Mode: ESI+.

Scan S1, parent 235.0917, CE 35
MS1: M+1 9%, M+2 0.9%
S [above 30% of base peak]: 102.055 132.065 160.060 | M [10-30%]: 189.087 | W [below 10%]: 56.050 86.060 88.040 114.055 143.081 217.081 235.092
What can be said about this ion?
Neutral losses: CH2O2 to 189.087, C2H5NO2 to 160.060. Assigned ions: 217.081 C8H13N2O5+, 189.087 C7H13N2O4+, 160.060 C6H10NO4+, 132.065 C5H10NO3+, 102.055 C4H8NO2+, 56.050 C3H6N+. Likely Ethylenediaminetriacetic acid, O=C(O)CNCCN(CC(=O)O)CC(=O)O (C8H14N2O6, [M+H]+). Class: Carboxylic acids and derivatives. (p = 0.71). Observed at 511 s.
Structure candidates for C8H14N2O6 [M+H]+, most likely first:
  Ethylenediaminetriacetic acid, O=C(O)CNCCN(CC(=O)O)CC(=O)O (0.71)
  none of these (0.29)

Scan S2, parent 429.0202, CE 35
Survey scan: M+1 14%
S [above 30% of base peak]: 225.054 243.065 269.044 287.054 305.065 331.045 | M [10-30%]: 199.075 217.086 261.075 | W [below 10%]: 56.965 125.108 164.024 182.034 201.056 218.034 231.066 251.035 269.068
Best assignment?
Neutral losses: H3PO4 to 331.045. By mass alone: 125.108 C7H13N2+. Tentative formulas, best first: C16H14O12P+ (92% of fragment height); C10H15N4O11P2+ (95% of fragment height). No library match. Observed at 552 s.

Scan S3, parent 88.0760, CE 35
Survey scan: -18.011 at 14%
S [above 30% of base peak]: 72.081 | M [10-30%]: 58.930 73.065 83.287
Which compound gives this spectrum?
Best ion formula, uncertain: C4H10NO+. Observed at 555 s.

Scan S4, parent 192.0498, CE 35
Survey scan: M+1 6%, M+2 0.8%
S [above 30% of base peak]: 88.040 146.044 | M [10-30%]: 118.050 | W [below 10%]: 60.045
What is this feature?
Neutral losses: CH2O2 to 146.044, C2H2O3 to 118.050. Main product ions: 146.044 C5H8NO4+, 118.050 C4H8NO3+, 88.040 C3H6NO2+. Likely Nitrilotriacetic acid, O=C(O)CN(CC(=O)O)CC(=O)O (C6H9NO6, [M+H]+). Class: Carboxylic acids and derivatives. (p = 0.88). Observed at 546 s.
Structure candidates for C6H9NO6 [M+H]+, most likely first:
  Nitrilotriacetic acid, O=C(O)CN(CC(=O)O)CC(=O)O (0.88)
  none of these (0.12)

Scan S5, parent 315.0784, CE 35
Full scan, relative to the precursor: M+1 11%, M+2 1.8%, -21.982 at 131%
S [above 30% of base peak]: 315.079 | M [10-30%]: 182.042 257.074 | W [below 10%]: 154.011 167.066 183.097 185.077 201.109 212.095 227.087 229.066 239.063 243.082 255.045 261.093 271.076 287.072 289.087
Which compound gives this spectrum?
Likely EDTA, O=C(O)CN(CCN(CC(=O)O)CC(=O)O)CC(=O)O (C10H16N2O8, [M+Na]+). Class: Carboxylic acids and derivatives. (p = 0.86). Observed at 530 s.
Structure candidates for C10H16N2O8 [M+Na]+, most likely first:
  EDTA, O=C(O)CN(CCN(CC(=O)O)CC(=O)O)CC(=O)O (0.86)
  none of these (0.14)

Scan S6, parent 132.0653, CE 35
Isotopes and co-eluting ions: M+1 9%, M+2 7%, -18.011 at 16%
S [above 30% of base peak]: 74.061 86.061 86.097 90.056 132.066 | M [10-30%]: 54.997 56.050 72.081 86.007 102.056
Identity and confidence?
Neutral losses: CH2O to 102.056, C2H2O to 90.056, CH2O2 to 86.061. Fragments: 90.056 C3H8NO2+, 86.061 C4H8NO+, 74.061 C3H8NO+. Composition C5H10NO3+; not identified further. (p = 0.99). Observed at 546 s.

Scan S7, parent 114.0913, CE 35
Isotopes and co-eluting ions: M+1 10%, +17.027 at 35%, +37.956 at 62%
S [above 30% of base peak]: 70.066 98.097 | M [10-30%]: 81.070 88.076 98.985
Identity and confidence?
Fragments: 88.076 C4H10NO+, 70.066 C4H8N+. Likely formula C6H11NO ([M+H]+, ion C6H12NO+). (p = 0.70). Observed at 546 s.
Structure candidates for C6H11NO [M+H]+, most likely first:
  2,4,5-trimethyl-2,5-dihydro-1,3-oxazole, CC1=NC(C)OC1C (0.26)
  none of these (0.74)

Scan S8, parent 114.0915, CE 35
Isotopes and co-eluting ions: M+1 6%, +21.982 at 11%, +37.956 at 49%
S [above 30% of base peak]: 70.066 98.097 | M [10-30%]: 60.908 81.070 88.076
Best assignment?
Assigned ions: 88.076 C4H10NO+, 70.066 C4H8N+. Likely formula C6H11NO ([M+H]+, ion C6H12NO+). (p = 0.82). Observed at 524 s.
Structure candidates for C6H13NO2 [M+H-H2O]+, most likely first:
  4-(2-Hydroxyethyl)morpholine, OCCN1CCOCC1 (0.10)
  none of these (0.90)

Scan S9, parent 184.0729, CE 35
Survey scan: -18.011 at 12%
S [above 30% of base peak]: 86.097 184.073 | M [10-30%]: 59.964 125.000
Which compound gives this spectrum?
Neutral losses: C3H9N to 125.000, H3PO4 to 86.097. Main product ions: 125.000 C2H6O4P+, 86.097 C5H12N+. Best ion formula, uncertain: C5H15NO4P+. (p = 0.79). Observed at 521 s.

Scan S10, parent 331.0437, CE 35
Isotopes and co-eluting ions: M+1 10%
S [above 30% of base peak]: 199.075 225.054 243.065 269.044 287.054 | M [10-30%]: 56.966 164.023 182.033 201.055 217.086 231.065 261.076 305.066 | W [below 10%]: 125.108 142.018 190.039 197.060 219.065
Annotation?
Neutral losses: CO2 to 287.054. By mass alone: 125.108 C7H13N2+. No confident formula. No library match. Observed at 540 s.

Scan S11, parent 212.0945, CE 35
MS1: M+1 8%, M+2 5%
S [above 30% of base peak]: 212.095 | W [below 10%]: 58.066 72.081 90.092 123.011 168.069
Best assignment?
Main product ions: 123.011 C3H7O3S+, 90.092 C4H12NO+. Composition C7H18NO4S+; not identified further. Class: Organic sulfonic acids and derivatives. (p = 1.00). Observed at 514 s.
Structure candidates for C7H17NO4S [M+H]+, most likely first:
  C[N+](C)(CCO)CCCS(=O)(=O)[O-] (0.30)
  none of these (0.70)

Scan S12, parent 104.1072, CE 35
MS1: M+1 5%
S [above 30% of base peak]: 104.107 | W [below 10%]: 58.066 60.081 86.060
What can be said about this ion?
Neutral losses: C2H6O to 58.066. Fragments: 60.081 C3H10N+, 58.066 C3H8N+. Likely Choline, C[N+](C)(C)CCO (C5H14NO, [M]+). (p = 0.89). Observed at 561 s.
Structure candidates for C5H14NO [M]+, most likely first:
  Choline, C[N+](C)(C)CCO (0.89)
  none of these (0.11)

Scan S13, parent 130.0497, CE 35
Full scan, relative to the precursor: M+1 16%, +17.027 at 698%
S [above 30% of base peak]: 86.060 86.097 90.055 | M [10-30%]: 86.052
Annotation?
Neutral losses: CO2 to 86.060. Best ion formula, uncertain: C5H8NO3+. This ion alone may not settle the call. (p = 0.54). Observed at 523 s.

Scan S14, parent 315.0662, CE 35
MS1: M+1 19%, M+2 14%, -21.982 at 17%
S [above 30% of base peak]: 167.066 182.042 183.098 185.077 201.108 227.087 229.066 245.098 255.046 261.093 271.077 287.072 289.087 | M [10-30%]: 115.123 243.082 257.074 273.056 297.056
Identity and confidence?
Neutral losses: CO to 287.072, CO2 to 271.077, C2H4O2 to 255.046, C3H2O3 to 229.066. No confident formula. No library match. Observed at 540 s.

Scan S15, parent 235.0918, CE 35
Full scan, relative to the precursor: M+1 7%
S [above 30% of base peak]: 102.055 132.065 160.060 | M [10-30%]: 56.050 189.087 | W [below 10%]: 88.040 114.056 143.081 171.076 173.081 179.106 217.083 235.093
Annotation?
Neutral losses: CH2O2 to 189.087, C2H5NO2 to 160.060. Fragments: 160.060 C6H10NO4+, 132.065 C5H10NO3+, 102.055 C4H8NO2+. Likely Ethylenediaminetriacetic acid, O=C(O)CNCCN(CC(=O)O)CC(=O)O (C8H14N2O6, [M+H]+). Class: Carboxylic acids and derivatives. (p = 0.71). Observed at 556 s.
Structure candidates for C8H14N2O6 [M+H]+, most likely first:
  Ethylenediaminetriacetic acid, O=C(O)CNCCN(CC(=O)O)CC(=O)O (0.71)
  none of these (0.29)

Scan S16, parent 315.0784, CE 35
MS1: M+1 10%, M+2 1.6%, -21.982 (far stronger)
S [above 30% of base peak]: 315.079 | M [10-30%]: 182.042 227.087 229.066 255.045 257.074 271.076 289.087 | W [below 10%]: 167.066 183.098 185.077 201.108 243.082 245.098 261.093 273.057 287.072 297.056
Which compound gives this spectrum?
Fragment formulas: 255.045 C9H12NaO7+, 182.042 C6H9NNaO4+. Likely EDTA, O=C(O)CN(CCN(CC(=O)O)CC(=O)O)CC(=O)O or a close isomer (C10H16N2O8, [M+Na]+). Class: Carboxylic acids and derivatives. (p = 0.85). Observed at 558 s.
Structure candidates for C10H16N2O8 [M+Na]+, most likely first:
  EDTA, O=C(O)CN(CCN(CC(=O)O)CC(=O)O)CC(=O)O (0.38)
  CC(=O)ON(CCN(CC(=O)O)CC(=O)O)CC(=O)O (0.03)
  none of these (0.59)

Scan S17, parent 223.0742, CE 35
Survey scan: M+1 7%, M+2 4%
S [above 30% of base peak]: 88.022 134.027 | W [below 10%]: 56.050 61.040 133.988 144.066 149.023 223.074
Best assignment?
Main product ions: 134.027 C4H8NO2S+, 88.022 C3H6NS+. Likely Cystathionine, NC(CCSCC(N)C(=O)O)C(=O)O (C7H14N2O4S, [M+H]+). Class: Carboxylic acids and derivatives. (p = 0.90). Observed at 533 s.
Structure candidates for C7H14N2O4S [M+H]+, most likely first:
  Cystathionine, NC(CCSCC(N)C(=O)O)C(=O)O (0.90)
  none of these (0.10)

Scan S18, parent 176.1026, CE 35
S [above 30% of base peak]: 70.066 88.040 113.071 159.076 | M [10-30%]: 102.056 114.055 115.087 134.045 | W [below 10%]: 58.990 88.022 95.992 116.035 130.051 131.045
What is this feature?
Neutral losses: NH3 to 159.076. By mass alone: 113.071 C5H9N2O+, 88.040 C3H6NO2+, 70.066 C4H8N+. No confident formula. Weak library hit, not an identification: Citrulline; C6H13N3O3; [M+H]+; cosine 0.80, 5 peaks. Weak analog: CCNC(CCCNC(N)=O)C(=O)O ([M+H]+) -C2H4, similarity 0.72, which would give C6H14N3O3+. The spectrum may be mixed. Observed at 527 s.

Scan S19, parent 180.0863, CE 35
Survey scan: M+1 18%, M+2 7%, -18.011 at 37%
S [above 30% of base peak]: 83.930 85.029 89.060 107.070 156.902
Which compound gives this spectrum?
Assigned ions: 107.070 C4H11O3+, 89.060 C4H9O2+, 85.029 C4H5O2+. Best ion formula, uncertain: C6H14NO5+. (p = 0.84). Observed at 530 s.

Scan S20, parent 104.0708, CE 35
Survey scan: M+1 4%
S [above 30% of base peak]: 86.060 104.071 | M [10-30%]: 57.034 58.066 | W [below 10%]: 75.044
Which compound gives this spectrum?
Neutral losses: H2O to 86.060, CH2O2 to 58.066. [M+H]+ of C4H9NO2; best candidate, uncertain: 3-aminoisobutanoic acid, CC(CN)C(=O)O. (p = 0.62). Observed at 517 s.
Structure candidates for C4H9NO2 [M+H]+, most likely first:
  3-aminoisobutanoic acid, CC(CN)C(=O)O (0.62)
  none of these (0.38)

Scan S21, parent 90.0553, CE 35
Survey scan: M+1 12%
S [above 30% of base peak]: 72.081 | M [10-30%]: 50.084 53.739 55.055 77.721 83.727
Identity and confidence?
Composition C3H8NO2+; not identified further. Some main peaks are unassigned, so the spectrum may be mixed. Observed at 521 s.

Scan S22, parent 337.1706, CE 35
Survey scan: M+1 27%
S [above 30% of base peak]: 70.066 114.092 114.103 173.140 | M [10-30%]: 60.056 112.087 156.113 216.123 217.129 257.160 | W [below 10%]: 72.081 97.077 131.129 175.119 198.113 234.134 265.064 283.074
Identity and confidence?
Fragments: 217.129 C8H17N4O3+, 173.140 C7H17N4O+, 114.103 C5H12N3+, 114.092 C6H12NO+, 112.087 C5H10N3+, 70.066 C4H8N+. Best ion formula, uncertain: C12H25N4O7+. (p = 0.64). Observed at 564 s.

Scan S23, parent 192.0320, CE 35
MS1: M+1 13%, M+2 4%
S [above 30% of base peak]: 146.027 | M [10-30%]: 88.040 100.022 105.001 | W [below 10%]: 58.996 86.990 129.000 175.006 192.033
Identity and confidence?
Neutral losses: CH2O2 to 146.027. Peaks explained: 146.027 C5H8NO2S+, 88.040 C3H6NO2+. [M+H]+ of C6H9NO4S; best candidate, uncertain: 2-methyl-1,3-thiazolidine-2,4-dicarboxylic acid, CC1(C(=O)O)NC(C(=O)O)CS1. (p = 0.50). Observed at 511 s.
Structure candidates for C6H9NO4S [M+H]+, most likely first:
  2-methyl-1,3-thiazolidine-2,4-dicarboxylic acid, CC1(C(=O)O)NC(C(=O)O)CS1 (0.50)
  2-(carboxymethyl)-1,3-thiazolidine-4-carboxylic acid, O=C(O)CC1NC(C(=O)O)CS1 (0.08)
  2-methyl-1,3-thiazolidine-2,5-dicarboxylic acid, CC1(C(=O)O)NCC(C(=O)O)S1 (0.05)
  thiomorpholine-3,5-dicarboxylic acid, O=C(O)C1CSCC(C(=O)O)N1 (0.04)
  none of these (0.33)

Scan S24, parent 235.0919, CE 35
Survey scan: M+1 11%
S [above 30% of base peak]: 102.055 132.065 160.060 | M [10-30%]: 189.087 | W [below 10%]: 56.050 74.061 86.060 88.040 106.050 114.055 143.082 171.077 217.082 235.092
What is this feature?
Neutral losses: CH2O2 to 189.087, C2H5NO2 to 160.060. Fragments: 160.060 C6H10NO4+, 102.055 C4H8NO2+. Likely Ethylenediaminetriacetic acid, O=C(O)CNCCN(CC(=O)O)CC(=O)O (C8H14N2O6, [M+H]+). Class: Carboxylic acids and derivatives. (p = 0.71). Observed at 533 s.
Structure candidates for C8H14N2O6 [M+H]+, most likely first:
  Ethylenediaminetriacetic acid, O=C(O)CNCCN(CC(=O)O)CC(=O)O (0.71)
  none of these (0.29)

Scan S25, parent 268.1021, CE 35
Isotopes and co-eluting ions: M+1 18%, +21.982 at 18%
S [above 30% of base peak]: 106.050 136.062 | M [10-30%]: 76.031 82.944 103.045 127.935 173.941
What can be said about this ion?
Neutral losses: C5H8O4 to 136.062, C6H10O5 to 106.050. Likely formula C9H17NO8 ([M+H]+, ion C9H18NO8+). A better scan would help confirm this. (p = 0.92). Observed at 527 s.
Structure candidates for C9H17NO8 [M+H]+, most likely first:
  O-(alpha-mannosyl)-serine, NC(COC1OC(CO)C(O)C(O)C1O)C(=O)O (0.13)
  O=C(O)C(CO)NC1OC(CO)C(O)C(O)C1O (0.13)
  none of these (0.74)

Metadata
Sample origin: Mus musculus
Mass spectrometer: Thermo Q Exactive Orbitrap
Preparation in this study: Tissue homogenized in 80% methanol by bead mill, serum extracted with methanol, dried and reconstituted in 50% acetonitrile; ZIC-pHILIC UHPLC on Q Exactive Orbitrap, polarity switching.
Run details: genotype: Akita diabetic dam; time: embryonic day 18; health: diabetic pregnancy (hyperglycemic); treatment: 13C-glucose infusion of dam for 3 hours; material: maternal serum
Study: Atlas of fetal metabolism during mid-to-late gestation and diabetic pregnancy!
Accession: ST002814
